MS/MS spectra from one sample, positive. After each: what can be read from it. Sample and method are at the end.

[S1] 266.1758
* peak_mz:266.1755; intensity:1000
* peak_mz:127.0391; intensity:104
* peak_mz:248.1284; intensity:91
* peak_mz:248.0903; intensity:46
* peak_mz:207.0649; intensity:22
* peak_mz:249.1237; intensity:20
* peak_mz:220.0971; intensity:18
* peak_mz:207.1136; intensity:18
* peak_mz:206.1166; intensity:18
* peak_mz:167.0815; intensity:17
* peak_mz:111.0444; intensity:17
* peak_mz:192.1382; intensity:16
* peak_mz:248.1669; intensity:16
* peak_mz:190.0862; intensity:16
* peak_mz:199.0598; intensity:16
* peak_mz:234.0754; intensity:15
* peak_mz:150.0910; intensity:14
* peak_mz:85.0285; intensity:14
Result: Tentative composition C15H24NO3+. tR 142 s.

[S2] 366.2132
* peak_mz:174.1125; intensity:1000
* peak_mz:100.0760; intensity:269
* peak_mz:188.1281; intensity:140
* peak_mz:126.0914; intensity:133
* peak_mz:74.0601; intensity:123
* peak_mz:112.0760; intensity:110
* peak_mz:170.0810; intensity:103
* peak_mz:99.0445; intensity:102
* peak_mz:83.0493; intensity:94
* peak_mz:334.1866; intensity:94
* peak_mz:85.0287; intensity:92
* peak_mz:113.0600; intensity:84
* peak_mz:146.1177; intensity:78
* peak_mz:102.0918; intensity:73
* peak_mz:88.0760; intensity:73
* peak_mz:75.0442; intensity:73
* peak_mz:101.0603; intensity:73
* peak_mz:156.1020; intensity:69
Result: Likely formula C16H31NO8 ([M+H]+, ion C16H32NO8+). Likely class: Organooxygen compounds. tR 131 s.
Assigned peaks: 334.1866 C15H28NO7+ loss of CH4O; 188.1281 C9H18NO3+; 174.1125 C8H16NO3+; 170.0810 C8H12NO3+; 156.1020 C8H14NO2+; 146.1177 C7H16NO2+; 126.0914 C7H12NO+; 113.0600 C6H9O2+; 112.0760 C6H10NO+; 102.0918 C5H12NO+; 101.0603 C5H9O2+; 100.0760 C5H10NO+; 99.0445 C5H7O2+; 88.0760 C4H10NO+; 85.0287 C4H5O2+; 83.0493 C5H7O+; 75.0442 C3H7O2+; 74.0601 C3H8NO+

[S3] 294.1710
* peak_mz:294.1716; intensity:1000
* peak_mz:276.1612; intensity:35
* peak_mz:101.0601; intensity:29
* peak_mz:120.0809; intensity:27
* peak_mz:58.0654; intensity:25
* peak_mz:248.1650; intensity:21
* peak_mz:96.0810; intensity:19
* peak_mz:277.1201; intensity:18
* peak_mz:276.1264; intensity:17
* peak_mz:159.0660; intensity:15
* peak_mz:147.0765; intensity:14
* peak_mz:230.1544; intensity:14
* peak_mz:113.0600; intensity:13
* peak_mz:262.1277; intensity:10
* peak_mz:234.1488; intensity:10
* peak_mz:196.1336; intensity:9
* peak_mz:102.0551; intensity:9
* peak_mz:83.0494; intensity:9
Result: Composition C16H24NO4+; not identified further. tR 147 s.
Assigned peaks: 294.1716 C16H24NO4+ precursor; 248.1650 C15H22NO2+ loss of CH2O2; 234.1488 C14H20NO2+ loss of C2H4O2; 230.1544 C15H20NO+ loss of CH2O2 + H2O; 196.1336 C11H18NO2+ loss of C5H6O2; 159.0660 C7H11O4+; 120.0809 C8H10N+; 113.0600 C6H9O2+; 102.0551 C4H8NO2+; 101.0601 C5H9O2+; 96.0810 C6H10N+; 83.0494 C5H7O+; 58.0654 C3H8N+

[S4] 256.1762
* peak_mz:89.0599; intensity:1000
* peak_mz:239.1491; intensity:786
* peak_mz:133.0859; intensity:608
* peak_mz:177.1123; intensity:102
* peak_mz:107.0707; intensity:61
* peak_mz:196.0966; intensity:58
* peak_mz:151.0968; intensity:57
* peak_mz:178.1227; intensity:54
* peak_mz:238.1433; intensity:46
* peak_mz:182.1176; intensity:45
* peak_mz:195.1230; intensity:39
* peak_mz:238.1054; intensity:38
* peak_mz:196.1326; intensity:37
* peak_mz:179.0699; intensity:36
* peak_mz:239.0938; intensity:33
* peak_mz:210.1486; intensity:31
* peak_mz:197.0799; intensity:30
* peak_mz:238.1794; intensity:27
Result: [M+NH4]+ of C10H22O6, probably pentaethylene glycol, OCCOCCOCCOCCOCCO. Likely class: Organooxygen compounds. tR 147 s.
Chance of each structure for C10H22O6 [M+NH4]+: pentaethylene glycol, OCCOCCOCCOCCOCCO 0.90; something else 0.10
Assigned peaks: 239.1491 C10H23O6+ loss of NH3; 177.1123 C8H17O4+ loss of C2H9NO2; 151.0968 C6H15O4+; 133.0859 C6H13O3+; 107.0707 C4H11O3+; 89.0599 C4H9O2+

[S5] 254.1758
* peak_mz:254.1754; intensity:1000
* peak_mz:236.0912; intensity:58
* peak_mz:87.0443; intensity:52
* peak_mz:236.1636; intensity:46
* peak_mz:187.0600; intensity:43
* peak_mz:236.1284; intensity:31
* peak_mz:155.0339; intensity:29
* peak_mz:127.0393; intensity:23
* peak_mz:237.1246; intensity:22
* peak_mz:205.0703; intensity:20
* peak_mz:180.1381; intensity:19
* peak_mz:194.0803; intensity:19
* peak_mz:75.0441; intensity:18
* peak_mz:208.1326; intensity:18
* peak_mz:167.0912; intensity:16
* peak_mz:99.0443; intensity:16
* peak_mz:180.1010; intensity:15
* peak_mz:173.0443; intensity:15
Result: Tentative composition C14H24NO3+. This scan alone may not settle the call. tR 132 s.

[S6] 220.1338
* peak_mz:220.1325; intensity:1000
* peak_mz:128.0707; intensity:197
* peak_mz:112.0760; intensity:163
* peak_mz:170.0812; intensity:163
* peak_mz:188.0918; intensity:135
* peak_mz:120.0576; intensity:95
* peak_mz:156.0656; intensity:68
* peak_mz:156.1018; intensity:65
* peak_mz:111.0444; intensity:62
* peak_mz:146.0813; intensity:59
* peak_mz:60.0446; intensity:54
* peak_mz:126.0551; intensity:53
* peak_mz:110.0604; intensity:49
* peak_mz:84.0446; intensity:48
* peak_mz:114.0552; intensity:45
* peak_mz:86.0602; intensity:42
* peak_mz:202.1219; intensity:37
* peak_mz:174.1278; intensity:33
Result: Likely formula C13H17NO2 ([M+H]+, ion C13H18NO2+). tR 102 s.
Assigned peaks: 220.1325 C13H18NO2+ precursor; 174.1278 C12H16N+ loss of CH2O2; 156.1018 C8H14NO2+ loss of C5H4; 128.0707 C6H10NO2+ loss of C7H8; 126.0551 C6H8NO2+ loss of C7H10; 120.0576 C8H8O+•; 114.0552 C5H8NO2+; 112.0760 C6H10NO+; 111.0444 C6H7O2+; 110.0604 C6H8NO+; 86.0602 C4H8NO+; 84.0446 C4H6NO+; 60.0446 C2H6NO+

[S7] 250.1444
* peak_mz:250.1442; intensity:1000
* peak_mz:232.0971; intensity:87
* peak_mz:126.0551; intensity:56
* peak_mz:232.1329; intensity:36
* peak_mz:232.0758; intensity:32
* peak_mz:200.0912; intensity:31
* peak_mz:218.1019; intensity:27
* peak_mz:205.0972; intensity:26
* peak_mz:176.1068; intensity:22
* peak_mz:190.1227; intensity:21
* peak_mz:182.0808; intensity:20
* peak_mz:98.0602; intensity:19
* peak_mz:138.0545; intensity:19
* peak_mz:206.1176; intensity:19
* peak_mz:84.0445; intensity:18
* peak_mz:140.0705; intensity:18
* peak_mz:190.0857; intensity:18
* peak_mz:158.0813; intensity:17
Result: Composition C14H20NO3+; not identified further. tR 127 s.
Assigned peaks: 250.1442 C14H20NO3+ precursor; 232.1329 C14H18NO2+ loss of H2O; 206.1176 C12H16NO2+ loss of C2H4O; 190.1227 C12H16NO+ loss of C2H4O2; 190.0857 C11H12NO2+ loss of C3H8O; 182.0808 C9H12NO3+ loss of C5H8; 176.1068 C11H14NO+ loss of C3H6O2; 158.0813 C7H12NO3+ loss of C7H8; 140.0705 C7H10NO2+; 138.0545 C7H8NO2+; 126.0551 C6H8NO2+; 98.0602 C5H8NO+; 84.0445 C4H6NO+

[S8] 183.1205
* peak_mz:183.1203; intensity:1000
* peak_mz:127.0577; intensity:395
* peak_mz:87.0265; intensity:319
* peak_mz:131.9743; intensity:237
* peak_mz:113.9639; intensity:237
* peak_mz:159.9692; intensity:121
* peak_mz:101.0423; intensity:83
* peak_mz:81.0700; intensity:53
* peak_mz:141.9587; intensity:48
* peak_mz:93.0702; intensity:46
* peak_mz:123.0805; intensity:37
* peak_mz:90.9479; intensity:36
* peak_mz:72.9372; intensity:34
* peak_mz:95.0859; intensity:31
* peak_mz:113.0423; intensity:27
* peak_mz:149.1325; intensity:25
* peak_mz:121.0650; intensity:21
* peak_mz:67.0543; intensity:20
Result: Tentative composition C11H19S+. tR 143 s.
Assigned peaks: 183.1203 C11H19S+ precursor; 149.1325 C11H17+ loss of H2S; 127.0577 C7H11S+ loss of C4H8; 113.0423 C6H9S+ loss of C5H10; 101.0423 C5H9S+ loss of C6H10; 95.0859 C7H11+ loss of C4H8S; 93.0702 C7H9+ loss of C4H10S; 87.0265 C4H7S+ loss of C7H12; 81.0700 C6H9+; 67.0543 C5H7+

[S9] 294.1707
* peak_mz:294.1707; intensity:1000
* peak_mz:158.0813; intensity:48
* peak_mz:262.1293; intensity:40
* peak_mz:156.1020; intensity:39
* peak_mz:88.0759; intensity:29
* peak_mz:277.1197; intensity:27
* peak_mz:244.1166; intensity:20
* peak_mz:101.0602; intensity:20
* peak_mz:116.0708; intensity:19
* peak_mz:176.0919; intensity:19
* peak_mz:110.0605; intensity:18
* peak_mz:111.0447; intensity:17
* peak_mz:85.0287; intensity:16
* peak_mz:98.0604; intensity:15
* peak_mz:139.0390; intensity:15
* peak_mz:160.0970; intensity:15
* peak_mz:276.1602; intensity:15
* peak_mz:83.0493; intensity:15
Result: Tentative composition C16H24NO4+. tR 121 s.
Assigned peaks: 294.1707 C16H24NO4+ precursor; 276.1602 C16H22NO3+ loss of H2O; 176.0919 C7H14NO4+; 160.0970 C7H14NO3+; 158.0813 C7H12NO3+; 156.1020 C8H14NO2+; 139.0390 C7H7O3+; 116.0708 C5H10NO2+; 111.0447 C6H7O2+; 110.0605 C6H8NO+; 101.0602 C5H9O2+; 98.0604 C5H8NO+; 88.0759 C4H10NO+; 85.0287 C4H5O2+; 83.0493 C5H7O+

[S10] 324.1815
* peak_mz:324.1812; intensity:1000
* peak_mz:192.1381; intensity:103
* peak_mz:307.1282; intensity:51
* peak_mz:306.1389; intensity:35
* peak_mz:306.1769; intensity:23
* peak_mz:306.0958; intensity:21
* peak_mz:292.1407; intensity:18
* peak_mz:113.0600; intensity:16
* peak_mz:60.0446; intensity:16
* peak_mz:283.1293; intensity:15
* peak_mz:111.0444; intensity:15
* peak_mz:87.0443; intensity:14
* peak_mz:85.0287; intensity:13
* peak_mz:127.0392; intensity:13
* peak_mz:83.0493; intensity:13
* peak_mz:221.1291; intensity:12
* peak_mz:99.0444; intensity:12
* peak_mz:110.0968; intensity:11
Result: Tentative composition C17H26NO5+. Another ion of the same compound would help confirm this. tR 137 s.
Assigned peaks: 324.1812 C17H26NO5+ precursor; 192.1381 C12H18NO+; 127.0392 C6H7O3+; 113.0600 C6H9O2+; 111.0444 C6H7O2+; 110.0968 C7H12N+; 99.0444 C5H7O2+; 87.0443 C4H7O2+; 85.0287 C4H5O2+; 83.0493 C5H7O+; 60.0446 C2H6NO+

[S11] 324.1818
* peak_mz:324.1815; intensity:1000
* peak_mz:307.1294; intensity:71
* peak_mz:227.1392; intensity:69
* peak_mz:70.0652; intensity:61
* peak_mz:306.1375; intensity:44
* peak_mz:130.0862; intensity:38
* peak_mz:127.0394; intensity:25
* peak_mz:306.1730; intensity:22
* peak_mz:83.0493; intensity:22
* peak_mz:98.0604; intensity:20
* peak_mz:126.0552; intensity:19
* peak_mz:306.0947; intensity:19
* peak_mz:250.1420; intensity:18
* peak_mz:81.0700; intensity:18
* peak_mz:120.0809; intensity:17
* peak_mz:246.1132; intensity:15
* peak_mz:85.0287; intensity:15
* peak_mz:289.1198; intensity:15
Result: Composition C17H26NO5+; not identified further. Another ion of the same compound would help confirm this. tR 144 s.
Assigned peaks: 324.1815 C17H26NO5+ precursor; 246.1132 C14H16NO3+ loss of C3H10O2; 130.0862 C6H12NO2+; 127.0394 C6H7O3+; 126.0552 C6H8NO2+; 120.0809 C8H10N+; 98.0604 C5H8NO+; 85.0287 C4H5O2+; 83.0493 C5H7O+; 81.0700 C6H9+; 70.0652 C4H8N+

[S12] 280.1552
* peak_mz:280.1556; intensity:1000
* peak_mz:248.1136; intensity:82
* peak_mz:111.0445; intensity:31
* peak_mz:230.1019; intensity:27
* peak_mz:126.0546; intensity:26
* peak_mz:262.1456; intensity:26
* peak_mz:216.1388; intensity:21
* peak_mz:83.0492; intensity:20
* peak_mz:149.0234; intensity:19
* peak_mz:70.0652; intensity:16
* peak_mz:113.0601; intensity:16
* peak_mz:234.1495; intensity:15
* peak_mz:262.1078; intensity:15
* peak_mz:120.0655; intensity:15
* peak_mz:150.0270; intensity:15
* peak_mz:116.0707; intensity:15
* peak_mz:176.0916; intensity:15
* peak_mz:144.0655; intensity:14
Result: Tentative composition C15H22NO4+. tR 98 s.
Assigned peaks: 280.1556 C15H22NO4+ precursor; 234.1495 C14H20NO2+ loss of CH2O2; 216.1388 C14H18NO+ loss of CH2O2 + H2O; 176.0916 C7H14NO4+; 149.0234 C8H5O3+; 144.0655 C6H10NO3+; 126.0546 C6H8NO2+; 120.0655 C4H10NO3+; 116.0707 C5H10NO2+; 113.0601 C6H9O2+; 111.0445 C6H7O2+; 83.0492 C5H7O+; 70.0652 C4H8N+

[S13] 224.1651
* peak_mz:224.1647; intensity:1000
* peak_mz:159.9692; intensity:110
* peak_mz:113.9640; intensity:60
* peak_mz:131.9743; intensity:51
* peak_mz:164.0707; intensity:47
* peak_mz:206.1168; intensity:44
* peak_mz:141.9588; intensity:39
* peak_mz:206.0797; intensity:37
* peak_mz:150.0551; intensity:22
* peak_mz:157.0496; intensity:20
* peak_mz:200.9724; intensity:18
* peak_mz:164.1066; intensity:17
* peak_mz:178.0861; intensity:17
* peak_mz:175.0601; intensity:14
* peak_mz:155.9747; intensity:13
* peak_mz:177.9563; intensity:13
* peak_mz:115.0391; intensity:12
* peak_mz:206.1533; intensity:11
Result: Tentative composition C13H22NO2+. Another ion of the same compound would help confirm this. tR 131 s.

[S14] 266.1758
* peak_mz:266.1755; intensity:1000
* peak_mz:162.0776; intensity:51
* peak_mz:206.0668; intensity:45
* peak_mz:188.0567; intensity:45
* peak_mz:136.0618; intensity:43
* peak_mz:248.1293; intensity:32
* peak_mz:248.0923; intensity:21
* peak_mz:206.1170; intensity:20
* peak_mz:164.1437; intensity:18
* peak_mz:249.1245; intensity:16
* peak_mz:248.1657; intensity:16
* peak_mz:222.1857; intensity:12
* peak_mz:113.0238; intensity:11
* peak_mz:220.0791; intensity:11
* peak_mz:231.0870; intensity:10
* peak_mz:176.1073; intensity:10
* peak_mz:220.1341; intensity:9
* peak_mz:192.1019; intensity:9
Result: Tentative composition C15H24NO3+. This scan alone may not settle the call. tR 124 s.

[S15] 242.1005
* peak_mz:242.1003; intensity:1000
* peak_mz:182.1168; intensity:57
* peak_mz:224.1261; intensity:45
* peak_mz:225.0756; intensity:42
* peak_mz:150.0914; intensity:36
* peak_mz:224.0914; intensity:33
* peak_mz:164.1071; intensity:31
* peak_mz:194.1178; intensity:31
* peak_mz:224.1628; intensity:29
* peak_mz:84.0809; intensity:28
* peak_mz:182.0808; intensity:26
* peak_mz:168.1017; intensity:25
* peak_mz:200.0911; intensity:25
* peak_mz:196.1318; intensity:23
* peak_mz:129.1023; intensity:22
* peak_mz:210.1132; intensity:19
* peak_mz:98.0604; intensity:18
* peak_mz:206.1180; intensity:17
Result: Composition C9H17NNaO5+; not identified further. Another ion of the same compound would help confirm this. tR 111 s.

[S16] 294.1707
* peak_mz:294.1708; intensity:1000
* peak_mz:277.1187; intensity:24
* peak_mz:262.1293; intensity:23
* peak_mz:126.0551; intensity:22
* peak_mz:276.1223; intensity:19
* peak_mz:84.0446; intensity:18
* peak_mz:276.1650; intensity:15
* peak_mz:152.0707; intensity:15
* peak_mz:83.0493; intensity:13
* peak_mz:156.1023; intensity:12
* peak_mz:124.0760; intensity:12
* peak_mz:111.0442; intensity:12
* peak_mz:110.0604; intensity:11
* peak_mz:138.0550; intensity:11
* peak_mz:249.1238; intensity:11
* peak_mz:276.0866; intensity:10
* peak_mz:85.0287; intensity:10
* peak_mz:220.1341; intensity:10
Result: Tentative composition C16H24NO4+. tR 127 s.
Assigned peaks: 294.1708 C16H24NO4+ precursor; 220.1341 C13H18NO2+ loss of C3H6O2; 156.1023 C8H14NO2+; 152.0707 C8H10NO2+; 138.0550 C7H8NO2+; 126.0551 C6H8NO2+; 124.0760 C7H10NO+; 111.0442 C6H7O2+; 110.0604 C6H8NO+; 85.0287 C4H5O2+; 84.0446 C4H6NO+; 83.0493 C5H7O+

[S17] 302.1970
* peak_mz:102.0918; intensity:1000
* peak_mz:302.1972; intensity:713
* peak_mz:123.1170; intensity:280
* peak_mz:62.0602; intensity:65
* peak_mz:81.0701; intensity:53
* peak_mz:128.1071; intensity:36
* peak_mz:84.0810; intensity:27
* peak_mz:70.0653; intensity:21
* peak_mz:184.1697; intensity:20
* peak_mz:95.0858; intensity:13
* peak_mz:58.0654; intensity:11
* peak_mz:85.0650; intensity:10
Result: Tentatively CC1(C)CC(OC(=O)CCC(=O)O)CC(C)(C)N1CCO (C15H27NO5, [M+H]+). tR 123 s.
Chance of each structure for C15H27NO5 [M+H]+: CC1(C)CC(OC(=O)CCC(=O)O)CC(C)(C)N1CCO 0.65; CC1(C)CC(O)CC(C)(C)N1CCOC(=O)CCC(=O)O 0.05; CCON1C(C)(C)CC(OC(=O)CCC(=O)O)CC1(C)C 0.04; CC(O)N1C(C)(C)CC(OC(=O)CCC(=O)O)CC1(C)C 0.03; something else 0.23
Assigned peaks: 302.1972 C15H28NO5+ precursor; 123.1170 C9H15+; 102.0918 C5H12NO+; 81.0701 C6H9+; 62.0602 C2H8NO+

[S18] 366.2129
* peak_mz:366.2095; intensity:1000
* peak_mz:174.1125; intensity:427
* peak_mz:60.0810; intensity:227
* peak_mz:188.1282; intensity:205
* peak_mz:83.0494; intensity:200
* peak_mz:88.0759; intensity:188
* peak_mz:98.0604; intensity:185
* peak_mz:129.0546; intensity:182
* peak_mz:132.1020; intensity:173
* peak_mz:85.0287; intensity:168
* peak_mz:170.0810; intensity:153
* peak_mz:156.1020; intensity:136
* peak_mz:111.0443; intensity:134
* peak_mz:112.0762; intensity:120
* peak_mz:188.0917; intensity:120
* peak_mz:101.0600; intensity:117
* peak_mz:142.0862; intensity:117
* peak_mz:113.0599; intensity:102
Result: Ranked ion formulas (unconfirmed): C16H32NO8+ 0.89. Assuming C16H32NO8+: main product ions: 188.1282 C9H18NO3+, 188.0917 C8H14NO4+, 174.1125 C8H16NO3+, 170.0810 C8H12NO3+, 156.1020 C8H14NO2+, 129.0546 C6H9O3+, 113.0599 C6H9O2+, 111.0443 C6H7O2+, 101.0600 C5H9O2+, 85.0287 C4H5O2+, 83.0494 C5H7O+. tR 110 s.

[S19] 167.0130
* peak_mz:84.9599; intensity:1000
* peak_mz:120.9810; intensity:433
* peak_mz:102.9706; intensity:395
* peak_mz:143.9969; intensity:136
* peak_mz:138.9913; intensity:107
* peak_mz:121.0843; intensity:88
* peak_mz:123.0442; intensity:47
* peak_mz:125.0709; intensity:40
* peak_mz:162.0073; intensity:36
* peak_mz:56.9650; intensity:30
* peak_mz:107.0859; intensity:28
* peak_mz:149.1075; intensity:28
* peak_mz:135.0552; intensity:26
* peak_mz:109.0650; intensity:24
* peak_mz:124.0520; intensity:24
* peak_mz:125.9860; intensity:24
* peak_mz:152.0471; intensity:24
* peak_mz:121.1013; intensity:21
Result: Reads as inorganic or metal-containing ion. tR 108 s.

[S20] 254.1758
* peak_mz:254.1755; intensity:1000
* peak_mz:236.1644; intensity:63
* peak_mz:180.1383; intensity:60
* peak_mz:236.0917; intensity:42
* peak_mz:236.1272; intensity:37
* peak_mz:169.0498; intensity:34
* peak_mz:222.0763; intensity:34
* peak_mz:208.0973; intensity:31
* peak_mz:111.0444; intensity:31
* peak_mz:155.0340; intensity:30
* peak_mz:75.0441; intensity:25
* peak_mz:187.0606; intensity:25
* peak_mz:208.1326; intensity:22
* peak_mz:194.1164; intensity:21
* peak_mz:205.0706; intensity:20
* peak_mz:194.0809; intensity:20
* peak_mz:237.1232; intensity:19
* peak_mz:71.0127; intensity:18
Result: Losses from the precursor: H2O to 236.1644, C2H6O to 208.1326. Fragments with one fitting formula: 111.0444 C6H7O2+, 75.0441 C3H7O2+, 71.0127 C3H3O2+. tR 140 s.

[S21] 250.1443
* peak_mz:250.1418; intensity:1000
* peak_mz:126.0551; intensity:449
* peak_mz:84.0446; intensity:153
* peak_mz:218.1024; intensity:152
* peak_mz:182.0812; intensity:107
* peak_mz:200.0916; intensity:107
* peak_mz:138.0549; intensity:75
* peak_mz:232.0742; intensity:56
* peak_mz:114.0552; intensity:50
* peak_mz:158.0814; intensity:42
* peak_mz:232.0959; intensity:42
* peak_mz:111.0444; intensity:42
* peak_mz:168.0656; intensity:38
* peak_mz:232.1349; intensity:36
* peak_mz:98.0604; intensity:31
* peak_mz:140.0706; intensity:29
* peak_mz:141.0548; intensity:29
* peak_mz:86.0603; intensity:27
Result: Losses from the precursor: C5H8 to 182.0812. Fragments with one fitting formula: 168.0656 C8H10NO3+, 158.0814 C7H12NO3+, 141.0548 C7H9O3+, 140.0706 C7H10NO2+, 138.0549 C7H8NO2+, 126.0551 C6H8NO2+, 114.0552 C5H8NO2+, 111.0444 C6H7O2+, 98.0604 C5H8NO+, 86.0603 C4H8NO+, 84.0446 C4H6NO+. Possible markers: 84.0446 (glutamate or glutamine fragment). tR 111 s.

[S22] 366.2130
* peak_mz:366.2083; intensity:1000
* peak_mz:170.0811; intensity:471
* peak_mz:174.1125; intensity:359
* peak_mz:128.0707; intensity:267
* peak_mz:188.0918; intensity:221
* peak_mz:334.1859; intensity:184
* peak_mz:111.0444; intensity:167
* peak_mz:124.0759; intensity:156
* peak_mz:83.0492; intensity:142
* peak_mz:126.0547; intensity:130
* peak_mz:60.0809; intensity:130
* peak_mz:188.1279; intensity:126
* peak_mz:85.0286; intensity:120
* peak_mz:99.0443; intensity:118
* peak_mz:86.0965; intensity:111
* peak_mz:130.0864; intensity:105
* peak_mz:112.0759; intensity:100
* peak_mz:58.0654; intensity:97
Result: Losses from the precursor: CH4O to 334.1859. Ranked ion formulas (unconfirmed): C16H32NO8+ 0.87. Assuming C16H32NO8+: peaks explained: 334.1859 C15H28NO7+, 188.1279 C9H18NO3+, 188.0918 C8H14NO4+, 174.1125 C8H16NO3+, 170.0811 C8H12NO3+, 111.0444 C6H7O2+, 99.0443 C5H7O2+, 85.0286 C4H5O2+, 83.0492 C5H7O+. tR 125 s.

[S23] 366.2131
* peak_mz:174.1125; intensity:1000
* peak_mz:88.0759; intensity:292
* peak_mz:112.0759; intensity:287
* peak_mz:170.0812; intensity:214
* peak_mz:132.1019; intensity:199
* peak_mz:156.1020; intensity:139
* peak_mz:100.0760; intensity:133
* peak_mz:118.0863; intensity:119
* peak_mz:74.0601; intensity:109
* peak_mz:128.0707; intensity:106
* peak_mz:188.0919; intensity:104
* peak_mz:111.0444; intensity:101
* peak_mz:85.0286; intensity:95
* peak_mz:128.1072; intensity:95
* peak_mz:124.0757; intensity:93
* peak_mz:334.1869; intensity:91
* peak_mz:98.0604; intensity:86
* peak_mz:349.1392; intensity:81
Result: Tentatively COC1C(C)OC(OC2C(C)OC(O)C(O)C2N(C)C)C(OC)C1O or a related isomer (C16H31NO8, [M+H]+). Likely class: Organooxygen compounds. tR 137 s.
Assigned peaks: 334.1869 C15H28NO7+ loss of CH4O; 188.0919 C8H14NO4+; 174.1125 C8H16NO3+; 170.0812 C8H12NO3+; 156.1020 C8H14NO2+; 132.1019 C6H14NO2+; 128.1072 C7H14NO+; 128.0707 C6H10NO2+; 124.0757 C7H10NO+; 118.0863 C5H12NO2+; 112.0759 C6H10NO+; 111.0444 C6H7O2+; 100.0760 C5H10NO+; 98.0604 C5H8NO+; 88.0759 C4H10NO+; 85.0286 C4H5O2+; 74.0601 C3H8NO+

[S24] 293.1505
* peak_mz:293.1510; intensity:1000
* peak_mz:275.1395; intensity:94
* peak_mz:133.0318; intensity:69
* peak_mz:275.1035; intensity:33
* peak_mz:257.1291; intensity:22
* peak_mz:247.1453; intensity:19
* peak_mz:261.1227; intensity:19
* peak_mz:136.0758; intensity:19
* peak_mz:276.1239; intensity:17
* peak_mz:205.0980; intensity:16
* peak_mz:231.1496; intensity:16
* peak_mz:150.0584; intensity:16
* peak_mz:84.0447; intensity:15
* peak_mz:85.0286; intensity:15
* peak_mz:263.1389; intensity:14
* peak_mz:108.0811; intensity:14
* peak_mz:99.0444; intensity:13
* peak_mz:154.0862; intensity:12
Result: Likely formula C15H20N2O4 ([M+H]+, ion C15H21N2O4+). tR 143 s.
Assigned peaks: 293.1510 C15H21N2O4+ precursor; 276.1239 C15H18NO4+ loss of NH3; 275.1395 C15H19N2O3+ loss of H2O; 263.1389 C14H19N2O3+ loss of CH2O; 261.1227 C14H17N2O3+ loss of CH4O; 257.1291 C15H17N2O2+ loss of 2 H2O; 247.1453 C14H19N2O2+ loss of CH2O2; 231.1496 C14H19N2O+ loss of CH2O3; 205.0980 C11H13N2O2+ loss of C4H8O2; 154.0862 C8H12NO2+; 136.0758 C8H10NO+; 108.0811 C7H10N+; 99.0444 C5H7O2+; 85.0286 C4H5O2+; 84.0447 C4H6NO+

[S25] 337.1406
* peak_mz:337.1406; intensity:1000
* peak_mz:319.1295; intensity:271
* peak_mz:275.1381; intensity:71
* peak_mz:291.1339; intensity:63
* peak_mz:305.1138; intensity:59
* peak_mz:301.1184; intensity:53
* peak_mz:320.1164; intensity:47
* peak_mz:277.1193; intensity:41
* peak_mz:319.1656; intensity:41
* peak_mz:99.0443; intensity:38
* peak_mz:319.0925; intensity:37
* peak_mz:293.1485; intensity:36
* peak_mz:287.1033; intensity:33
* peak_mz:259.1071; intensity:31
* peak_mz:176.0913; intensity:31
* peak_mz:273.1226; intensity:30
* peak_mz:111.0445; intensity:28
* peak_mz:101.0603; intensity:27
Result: Likely formula C16H20N2O6 ([M+H]+, ion C16H21N2O6+). tR 133 s.
Assigned peaks: 337.1406 C16H21N2O6+ precursor; 319.1295 C16H19N2O5+ loss of H2O; 305.1138 C15H17N2O5+ loss of CH4O; 301.1184 C16H17N2O4+ loss of 2 H2O; 291.1339 C15H19N2O4+ loss of CH2O2; 287.1033 C15H15N2O4+ loss of CH6O2; 277.1193 C14H17N2O4+ loss of C2H4O2; 273.1226 C15H17N2O3+ loss of CH2O2 + H2O; 259.1071 C14H15N2O3+ loss of C2H6O3; 176.0913 C7H14NO4+; 111.0445 C6H7O2+; 101.0603 C5H9O2+; 99.0443 C5H7O2+

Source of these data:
Listed for the study as a whole: environmental samples, Synechococcus
Mass spectrometer: Q Exactive
Material: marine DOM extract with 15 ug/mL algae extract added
Method: positive mode, Q Exactive, MS2 DDA
Title: DOM LCMS Interlab Ring Trial - Lab 2
Tags: Interlab DOM LCMS ring trial
Repository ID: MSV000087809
